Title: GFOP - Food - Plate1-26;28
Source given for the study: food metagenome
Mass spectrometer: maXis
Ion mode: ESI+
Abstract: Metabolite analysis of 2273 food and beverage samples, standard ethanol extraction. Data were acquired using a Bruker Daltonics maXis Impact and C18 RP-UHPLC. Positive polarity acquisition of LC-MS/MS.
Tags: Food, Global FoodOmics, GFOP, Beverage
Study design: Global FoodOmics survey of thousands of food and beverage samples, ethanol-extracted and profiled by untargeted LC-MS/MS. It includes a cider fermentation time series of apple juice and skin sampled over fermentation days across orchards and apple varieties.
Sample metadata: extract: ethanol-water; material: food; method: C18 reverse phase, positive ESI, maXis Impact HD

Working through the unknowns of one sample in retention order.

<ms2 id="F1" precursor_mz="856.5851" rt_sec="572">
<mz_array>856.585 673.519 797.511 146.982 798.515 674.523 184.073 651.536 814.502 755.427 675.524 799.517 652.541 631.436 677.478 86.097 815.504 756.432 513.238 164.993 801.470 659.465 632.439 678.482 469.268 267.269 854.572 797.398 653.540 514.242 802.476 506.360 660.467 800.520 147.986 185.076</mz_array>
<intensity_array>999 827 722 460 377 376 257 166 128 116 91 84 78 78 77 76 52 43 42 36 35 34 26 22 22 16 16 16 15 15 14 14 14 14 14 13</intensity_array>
<assignment>"precursor" "" "C45H75NaO8P+" "C2H5NaO4P+" "C45H76NaO8P+•" "" "" "" "" "" "" "" "" "" "" "" "" "" "C27H39NaO6P+" "C2H7NaO5P+" "" "" "" "" "" "" "" "" "" "" "" "" "" "" "" ""</assignment>
</ms2>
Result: A weak lead: PC 40:6, C48H84NO8P, [M+Na]+. (p = 0.55)

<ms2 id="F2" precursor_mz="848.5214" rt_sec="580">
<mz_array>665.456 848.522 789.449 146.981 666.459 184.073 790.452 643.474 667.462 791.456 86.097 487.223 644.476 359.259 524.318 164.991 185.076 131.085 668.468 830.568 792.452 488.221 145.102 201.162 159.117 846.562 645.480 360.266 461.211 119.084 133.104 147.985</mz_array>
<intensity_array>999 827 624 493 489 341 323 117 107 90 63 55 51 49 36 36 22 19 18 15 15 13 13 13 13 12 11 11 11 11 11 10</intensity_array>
<assignment>"" "precursor" "C45H67NaO8P+" "C2H5NaO4P+" "" "" "C45H68NaO8P+•" "" "" "" "C5H12N+" "" "" "C23H35O3+" "" "" "" "" "" "" "" "" "" "" "" "" "" "" "" "" "" ""</assignment>
</ms2>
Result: Likely the lipid PC 40:10 (C48H76NO8P, [M+Na]+). (p = 0.74)

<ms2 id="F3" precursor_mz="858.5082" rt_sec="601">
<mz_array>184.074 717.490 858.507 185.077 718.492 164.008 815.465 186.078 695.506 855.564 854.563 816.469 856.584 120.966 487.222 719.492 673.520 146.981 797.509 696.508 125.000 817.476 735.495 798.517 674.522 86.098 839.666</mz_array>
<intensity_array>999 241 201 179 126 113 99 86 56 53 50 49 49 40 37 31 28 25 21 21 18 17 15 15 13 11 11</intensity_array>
<assignment>"" "C45H68NO4P+•" "precursor" "" "" "C2H8NNaO4P+" "C47H69NaO8P+" "" "C47H67O4+" "" "" "" "" "" "" "" "" "" "" "" "" "" "" "" "" "" ""</assignment>
</ms2>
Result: Ion formula probably C49H74NNaO8P+. Class: Glycerophospholipids. Another ion of the same compound would help confirm this. (p = 0.77)

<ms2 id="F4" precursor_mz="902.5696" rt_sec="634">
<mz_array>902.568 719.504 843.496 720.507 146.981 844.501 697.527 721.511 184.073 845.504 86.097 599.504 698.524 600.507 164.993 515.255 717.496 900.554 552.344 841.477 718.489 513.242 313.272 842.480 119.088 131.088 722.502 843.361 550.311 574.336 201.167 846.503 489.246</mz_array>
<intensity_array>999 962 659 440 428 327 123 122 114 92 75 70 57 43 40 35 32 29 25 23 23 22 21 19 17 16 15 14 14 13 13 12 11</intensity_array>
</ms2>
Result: Neutral losses: C3H9N to 843.496. Low-mass fragments fit 86.097 C5H12N+.

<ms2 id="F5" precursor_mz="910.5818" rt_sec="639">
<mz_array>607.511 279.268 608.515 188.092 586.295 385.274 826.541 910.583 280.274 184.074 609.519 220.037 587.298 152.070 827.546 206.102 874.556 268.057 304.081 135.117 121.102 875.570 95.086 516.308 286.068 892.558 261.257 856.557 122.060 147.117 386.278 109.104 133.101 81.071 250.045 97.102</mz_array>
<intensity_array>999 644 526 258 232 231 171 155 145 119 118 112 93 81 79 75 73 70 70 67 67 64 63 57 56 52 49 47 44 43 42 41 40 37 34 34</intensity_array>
<assignment>"C34H71O8+" "C19H35O+" "C37H71NO3P+" "C8H14NO4+" "" "C25H37O3+" "C48H77NO8P+" "precursor" "" "" "" "C7H11NO5P+" "" "C8H10NO2+" "" "C8H16NO5+" "C49H81NO10P+" "C8H15NO7P+" "C15H14NO6+" "C10H15+" "C9H13+" "" "" "C26H47NO7P+" "C8H17NO8P+" "" "C19H33+" "" "C7H8NO+" "C11H15+" "" "" "" "" "" ""</assignment>
</ms2>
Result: [M+H]+ of C49H84NO12P; a weak lead is CCC=CCC=CCC=CCC=CCC=CCC=CCCC(=O)OC(COC=CCCCCCCCCCCCCCC)COP(=O)(O)OCCNCC1(O)OCC(O)C(O)C1O or something close to it. (p = 0.58).
Structure candidates for C49H84NO12P [M+H]+, most likely first: CCC=CCC=CCC=CCC=CCC=CCC=CCCC(=O)OC(COC=CCCCCCCCCCCCCCC)COP(=O)(O)OCCNCC1(O)OCC(O)C(O)C1O: 58% | other: 42%

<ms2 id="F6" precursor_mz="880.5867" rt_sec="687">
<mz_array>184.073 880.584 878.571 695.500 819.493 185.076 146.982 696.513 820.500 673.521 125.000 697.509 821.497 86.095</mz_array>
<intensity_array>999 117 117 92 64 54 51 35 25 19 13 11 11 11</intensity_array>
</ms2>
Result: Ion formula probably C52H83NO8P+. Class: Glycerophospholipids. (p = 0.89)

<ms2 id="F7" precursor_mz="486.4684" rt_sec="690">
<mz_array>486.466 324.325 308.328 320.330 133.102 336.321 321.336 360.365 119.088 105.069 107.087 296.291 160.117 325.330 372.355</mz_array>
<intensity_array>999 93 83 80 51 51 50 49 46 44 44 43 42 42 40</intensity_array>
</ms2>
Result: Ion formula probably C33H60NO+.

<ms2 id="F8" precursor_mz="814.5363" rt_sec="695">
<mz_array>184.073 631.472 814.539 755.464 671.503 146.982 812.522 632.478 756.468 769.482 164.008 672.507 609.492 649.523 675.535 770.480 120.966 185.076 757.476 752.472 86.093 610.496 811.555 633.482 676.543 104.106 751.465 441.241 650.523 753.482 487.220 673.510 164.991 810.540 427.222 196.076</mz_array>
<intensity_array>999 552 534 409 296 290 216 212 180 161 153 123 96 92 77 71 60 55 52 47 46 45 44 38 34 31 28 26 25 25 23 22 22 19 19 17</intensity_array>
<assignment>"" "" "precursor" "C42H69NaO8P+" "" "C2H5NaO4P+" "" "" "" "" "C2H8NNaO4P+" "" "" "" "" "" "" "" "C42H71NaO8P+" "" "" "" "" "" "" "" "" "" "" "" "" "" "" "" "" ""</assignment>
</ms2>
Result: Ion formula probably C45H78NNaO8P+. Class: Glycerophospholipids. (p = 0.54)

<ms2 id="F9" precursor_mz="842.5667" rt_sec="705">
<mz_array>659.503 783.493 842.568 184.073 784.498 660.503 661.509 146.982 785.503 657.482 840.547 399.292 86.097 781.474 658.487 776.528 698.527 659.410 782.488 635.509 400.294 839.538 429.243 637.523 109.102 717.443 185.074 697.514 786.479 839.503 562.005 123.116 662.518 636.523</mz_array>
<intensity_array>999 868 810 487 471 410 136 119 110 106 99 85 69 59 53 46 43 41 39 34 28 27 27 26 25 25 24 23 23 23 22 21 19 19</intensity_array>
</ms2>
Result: Neutral losses: C3H9N to 783.493. Low-mass fragments fit 86.097 C5H12N+.

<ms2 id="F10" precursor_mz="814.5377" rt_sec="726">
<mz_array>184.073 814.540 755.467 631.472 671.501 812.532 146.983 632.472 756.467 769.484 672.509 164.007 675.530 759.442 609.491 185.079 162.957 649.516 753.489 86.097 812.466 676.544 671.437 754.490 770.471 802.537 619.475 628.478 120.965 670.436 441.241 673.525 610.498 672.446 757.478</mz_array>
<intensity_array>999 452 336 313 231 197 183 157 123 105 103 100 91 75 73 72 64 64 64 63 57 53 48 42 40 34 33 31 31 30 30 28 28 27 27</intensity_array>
<assignment>"" "precursor" "" "" "" "" "C2H5NaO4P+" "" "C42H70NaO8P+•" "" "" "C2H8NNaO4P+" "" "" "" "" "" "" "" "C5H12N+" "" "C41H75NO4P+" "" "" "C42H70NNaO8P+" "" "" "" "" "" "" "" "" "" ""</assignment>
</ms2>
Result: Ion formula probably C45H78NNaO8P+. Class: Glycerophospholipids. (p = 0.54)

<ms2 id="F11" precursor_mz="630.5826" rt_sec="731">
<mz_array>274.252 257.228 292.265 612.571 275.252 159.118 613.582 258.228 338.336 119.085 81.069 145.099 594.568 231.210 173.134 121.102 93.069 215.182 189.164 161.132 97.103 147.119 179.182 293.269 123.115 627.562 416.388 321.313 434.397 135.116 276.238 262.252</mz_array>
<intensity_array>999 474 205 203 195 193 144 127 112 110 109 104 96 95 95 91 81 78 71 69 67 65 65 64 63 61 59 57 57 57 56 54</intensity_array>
<assignment>"C19H32N+" "" "C19H34NO+" "C41H74NO2+" "" "" "" "" "" "C9H11+" "C6H9+" "" "" "C17H27+" "" "C9H13+" "C7H9+" "" "C14H21+" "C12H17+" "" "" "" "" "" "" "C28H50NO+" "C22H41O+" "" "C10H15+" "" "C18H32N+"</assignment>
</ms2>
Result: Likely the lipid Cer 41:4;O2 (C41H75NO3, [M+H]+). (p = 0.76)

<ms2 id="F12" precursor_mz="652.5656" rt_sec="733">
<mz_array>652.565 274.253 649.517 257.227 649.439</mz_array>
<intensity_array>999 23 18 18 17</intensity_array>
<assignment>"precursor" "C19H32N+" "" "C19H29+" ""</assignment>
</ms2>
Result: Likely the lipid Cer 41:4;O2 (C41H75NO3, [M+Na]+). Another ion of the same compound would help confirm this. (p = 0.71)

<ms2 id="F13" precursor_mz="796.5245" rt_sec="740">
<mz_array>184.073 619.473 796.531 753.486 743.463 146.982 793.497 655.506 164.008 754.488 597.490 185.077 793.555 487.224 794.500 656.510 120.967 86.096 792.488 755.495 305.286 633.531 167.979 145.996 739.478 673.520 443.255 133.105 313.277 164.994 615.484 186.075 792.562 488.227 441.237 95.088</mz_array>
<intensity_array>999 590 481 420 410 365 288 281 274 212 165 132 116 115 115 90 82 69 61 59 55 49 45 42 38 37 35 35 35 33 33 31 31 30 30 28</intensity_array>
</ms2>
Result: Neutral losses: C2H8NO4P to 655.506. Low-mass fragments fit 86.096 C5H12N+.

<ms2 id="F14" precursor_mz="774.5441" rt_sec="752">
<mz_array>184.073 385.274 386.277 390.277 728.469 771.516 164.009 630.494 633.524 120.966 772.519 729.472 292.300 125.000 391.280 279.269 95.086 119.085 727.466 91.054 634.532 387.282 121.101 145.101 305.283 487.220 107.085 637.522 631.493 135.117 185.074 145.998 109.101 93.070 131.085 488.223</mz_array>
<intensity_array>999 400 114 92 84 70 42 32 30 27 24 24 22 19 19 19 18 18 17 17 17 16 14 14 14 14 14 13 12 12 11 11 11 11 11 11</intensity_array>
<assignment>"" "C25H37O3+" "" "" "" "" "" "" "" "" "" "" "" "" "" "" "" "" "" "" "" "" "" "" "" "" "" "" "" "" "" "" "" "" "" ""</assignment>
</ms2>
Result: The ion is C45H77NO7P+. Class: Glycerophospholipids. A better scan would help confirm this. (p = 0.95)

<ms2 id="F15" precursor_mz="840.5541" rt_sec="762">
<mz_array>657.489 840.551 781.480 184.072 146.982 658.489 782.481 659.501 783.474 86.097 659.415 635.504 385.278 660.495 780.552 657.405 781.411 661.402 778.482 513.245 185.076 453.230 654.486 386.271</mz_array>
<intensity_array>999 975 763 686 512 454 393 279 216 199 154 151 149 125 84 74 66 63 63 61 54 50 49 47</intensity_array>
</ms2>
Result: Neutral losses: C3H9N to 781.480. Low-mass fragments fit 86.097 C5H12N+.

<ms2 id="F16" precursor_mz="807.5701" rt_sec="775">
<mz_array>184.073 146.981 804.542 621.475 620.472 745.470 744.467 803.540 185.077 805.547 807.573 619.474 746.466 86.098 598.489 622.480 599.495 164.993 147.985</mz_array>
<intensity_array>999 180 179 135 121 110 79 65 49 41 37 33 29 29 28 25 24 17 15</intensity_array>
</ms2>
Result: Ion formula probably C44H82NNaO8P+. The selected precursor is its M+1 isotope peak. (p = 0.60)

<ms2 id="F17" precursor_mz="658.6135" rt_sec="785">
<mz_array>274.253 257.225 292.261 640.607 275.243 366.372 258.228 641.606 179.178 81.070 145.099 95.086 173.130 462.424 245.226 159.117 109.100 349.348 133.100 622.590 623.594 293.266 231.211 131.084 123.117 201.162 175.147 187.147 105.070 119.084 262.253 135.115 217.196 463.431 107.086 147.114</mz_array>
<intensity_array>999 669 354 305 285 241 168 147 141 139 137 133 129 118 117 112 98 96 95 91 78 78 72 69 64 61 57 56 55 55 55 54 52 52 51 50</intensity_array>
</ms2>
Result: Low-mass fragments fit 159.117 C12H15+, 123.117 C9H15+, 105.070 C8H9+, 95.086 C7H11+, 81.070 C6H9+.
